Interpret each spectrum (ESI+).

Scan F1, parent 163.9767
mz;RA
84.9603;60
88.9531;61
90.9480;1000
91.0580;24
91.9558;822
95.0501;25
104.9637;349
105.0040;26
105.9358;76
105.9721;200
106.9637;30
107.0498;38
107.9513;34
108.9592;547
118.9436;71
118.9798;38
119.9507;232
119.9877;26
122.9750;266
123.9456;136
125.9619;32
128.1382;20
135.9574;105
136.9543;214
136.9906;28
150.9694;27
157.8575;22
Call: Reads as inorganic or metal-containing ion. Estimated probability 0.80. Elutes at 12.5 min.

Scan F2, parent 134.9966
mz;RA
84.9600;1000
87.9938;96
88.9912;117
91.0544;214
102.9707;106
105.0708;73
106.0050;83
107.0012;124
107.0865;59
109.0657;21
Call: Likely calcium adduct ion: CaC2H7O4+. Estimated probability 0.92. Elutes at 12.5 min.

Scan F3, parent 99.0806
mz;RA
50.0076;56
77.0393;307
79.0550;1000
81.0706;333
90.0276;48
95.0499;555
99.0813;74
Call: Ion C6H11O+, likely [M+H]+ of C6H10O; structure open. Elutes at 12.5 min.

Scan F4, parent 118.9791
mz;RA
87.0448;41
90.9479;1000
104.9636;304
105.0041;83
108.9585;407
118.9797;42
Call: Reads as inorganic or metal-containing ion. Estimated probability 0.80. Elutes at 12.5 min.

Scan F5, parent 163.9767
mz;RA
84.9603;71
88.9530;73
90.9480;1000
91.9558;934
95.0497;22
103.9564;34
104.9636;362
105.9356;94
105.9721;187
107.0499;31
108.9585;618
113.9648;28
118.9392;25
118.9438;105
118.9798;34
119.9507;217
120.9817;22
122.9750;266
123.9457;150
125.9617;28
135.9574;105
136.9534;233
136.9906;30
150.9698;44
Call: Reads as inorganic or metal-containing ion. Estimated probability 0.80. Elutes at 12.5 min.

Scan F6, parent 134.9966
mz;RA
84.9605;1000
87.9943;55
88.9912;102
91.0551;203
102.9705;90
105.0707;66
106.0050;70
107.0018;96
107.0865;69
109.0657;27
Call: Likely calcium adduct ion: CaC2H7O4+. Estimated probability 0.92. Elutes at 12.5 min.

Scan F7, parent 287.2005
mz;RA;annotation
84.9603;38;
97.0657;1000;C6H9O+
109.0651;801;C7H9O+
123.0814;52;C8H11O+
164.0456;42;
225.1652;48;C17H21+ (loss of C2H6O2)
Call: [M+H]+ of C19H26O2; a weak lead is 4-Androstene-3,17-dione, CC12CCC3C(CCC4=CC(=O)CCC43C)C1CCC2=O or something close to it. Likely class: Steroids and steroid derivatives. Estimated probability 0.63. Elutes at 12.5 min.
Possible structures for C19H26O2 [M+H]+ (probability): 4-Androstene-3,17-dione, CC12CCC3C(CCC4=CC(=O)CCC43C)C1CCC2=O, p=0.31 | CC1C(=O)CCC2C1CC1C2CCC2=CC(=O)CCC21C, p=0.04 | none of these, p=0.65

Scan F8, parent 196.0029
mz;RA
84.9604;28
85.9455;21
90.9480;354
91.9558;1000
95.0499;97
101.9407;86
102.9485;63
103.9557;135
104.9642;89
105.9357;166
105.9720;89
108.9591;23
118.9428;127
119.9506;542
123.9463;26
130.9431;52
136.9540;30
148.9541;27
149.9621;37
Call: Reads as inorganic or metal-containing ion. Estimated probability 0.80. Elutes at 12.5 min.

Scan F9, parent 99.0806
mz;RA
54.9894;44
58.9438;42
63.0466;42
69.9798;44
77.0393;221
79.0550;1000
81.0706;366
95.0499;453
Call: Ion C6H11O+, likely [M+H]+ of C6H10O; structure open. Elutes at 12.5 min.

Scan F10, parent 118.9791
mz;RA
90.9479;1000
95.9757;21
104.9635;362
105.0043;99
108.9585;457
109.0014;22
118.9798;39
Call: Reads as inorganic or metal-containing ion. Estimated probability 0.80. Elutes at 12.6 min.

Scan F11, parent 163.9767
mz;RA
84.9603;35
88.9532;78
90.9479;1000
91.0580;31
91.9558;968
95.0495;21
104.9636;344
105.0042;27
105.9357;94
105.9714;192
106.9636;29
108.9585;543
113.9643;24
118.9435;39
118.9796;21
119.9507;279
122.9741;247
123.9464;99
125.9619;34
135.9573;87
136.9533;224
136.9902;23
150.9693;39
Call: Reads as inorganic or metal-containing ion. Estimated probability 0.80. Elutes at 12.6 min.

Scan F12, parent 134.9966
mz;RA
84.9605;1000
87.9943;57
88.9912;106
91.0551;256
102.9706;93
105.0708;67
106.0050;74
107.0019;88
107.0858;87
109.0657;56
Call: Likely calcium adduct ion: CaC2H7O4+. Estimated probability 0.92. Elutes at 12.6 min.

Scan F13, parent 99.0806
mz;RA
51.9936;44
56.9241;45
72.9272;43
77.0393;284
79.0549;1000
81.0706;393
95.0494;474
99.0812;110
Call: Ion C6H11O+, likely [M+H]+ of C6H10O; structure open. Elutes at 12.6 min.

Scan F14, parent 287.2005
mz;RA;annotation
97.0651;1000;C6H9O+
109.0650;692;C7H9O+
123.0814;57;C8H11O+
145.1019;54;C11H13+
151.1250;38;
155.1502;40;
200.8806;37;
Call: [M+H]+ of C19H26O2; a weak lead is 4-Androstene-3,17-dione, CC12CCC3C(CCC4=CC(=O)CCC43C)C1CCC2=O or something close to it. Estimated probability 0.63. Elutes at 12.6 min.
Possible structures for C19H26O2 [M+H]+ (probability): 4-Androstene-3,17-dione, CC12CCC3C(CCC4=CC(=O)CCC43C)C1CCC2=O, p=0.31 | CC1C(=O)CCC2C1CC1C2CCC2=CC(=O)CCC21C, p=0.04 | none of these, p=0.65

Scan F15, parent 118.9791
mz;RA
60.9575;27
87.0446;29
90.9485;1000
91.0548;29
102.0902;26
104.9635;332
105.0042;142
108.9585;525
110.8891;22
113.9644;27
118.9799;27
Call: Reads as inorganic or metal-containing ion. Estimated probability 0.80. Elutes at 12.6 min.

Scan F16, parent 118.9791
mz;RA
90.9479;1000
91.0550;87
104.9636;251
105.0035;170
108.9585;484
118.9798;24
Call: Reads as inorganic or metal-containing ion. Estimated probability 0.80. Elutes at 12.7 min.

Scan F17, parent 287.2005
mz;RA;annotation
93.9484;45;
97.0656;1000;C6H9O+
109.0651;705;C7H9O+
127.8449;40;
144.0725;38;
145.1742;38;
283.1393;40;
287.2018;55;C19H27O2+ precursor
Call: [M+H]+ of C19H26O2; best candidate, uncertain: 4-Androstene-3,17-dione, CC12CCC3C(CCC4=CC(=O)CCC43C)C1CCC2=O. Likely class: Steroids and steroid derivatives. Estimated probability 0.52. Elutes at 12.7 min.
Possible structures for C19H26O2 [M+H]+ (probability): 4-Androstene-3,17-dione, CC12CCC3C(CCC4=CC(=O)CCC43C)C1CCC2=O, p=0.52 | CC1C(=O)CCC2C1CC1C2CCC2=CC(=O)CCC21C, p=0.07 | CC1CC(=O)C=C2CCC3C(CCC4(C)C(=O)CCC34)C21, p=0.04 | none of these, p=0.37

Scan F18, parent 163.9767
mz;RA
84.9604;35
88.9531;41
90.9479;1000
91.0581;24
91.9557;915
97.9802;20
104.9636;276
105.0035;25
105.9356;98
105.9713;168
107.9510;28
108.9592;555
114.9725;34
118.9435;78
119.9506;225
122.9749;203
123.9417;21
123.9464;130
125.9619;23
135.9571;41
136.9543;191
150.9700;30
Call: Reads as inorganic or metal-containing ion. Estimated probability 0.80. Elutes at 12.7 min.

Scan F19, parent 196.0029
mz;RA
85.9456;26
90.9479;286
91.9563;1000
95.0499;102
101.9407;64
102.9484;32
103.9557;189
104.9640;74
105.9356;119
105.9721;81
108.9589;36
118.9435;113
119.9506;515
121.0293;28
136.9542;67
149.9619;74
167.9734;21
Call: Reads as inorganic or metal-containing ion. Estimated probability 0.80. Elutes at 12.7 min.

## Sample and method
Acquired on: Thermo Fusion
Sample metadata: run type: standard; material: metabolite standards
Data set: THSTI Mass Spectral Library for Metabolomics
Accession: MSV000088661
